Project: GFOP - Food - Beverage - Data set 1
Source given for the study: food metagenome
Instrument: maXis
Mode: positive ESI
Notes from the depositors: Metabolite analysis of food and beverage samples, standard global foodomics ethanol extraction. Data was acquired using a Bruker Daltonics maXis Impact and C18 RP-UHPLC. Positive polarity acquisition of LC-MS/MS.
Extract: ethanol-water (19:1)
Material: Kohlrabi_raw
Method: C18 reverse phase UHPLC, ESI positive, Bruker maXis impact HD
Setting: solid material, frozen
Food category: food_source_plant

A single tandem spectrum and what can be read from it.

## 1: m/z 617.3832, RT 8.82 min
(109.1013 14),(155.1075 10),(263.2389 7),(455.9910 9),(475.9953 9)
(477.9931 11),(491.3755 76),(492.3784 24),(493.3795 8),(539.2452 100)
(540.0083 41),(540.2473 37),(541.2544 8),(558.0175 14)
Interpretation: Low-mass fragments fit 155.1075 C9H15O2+, 109.1013 C8H13+.
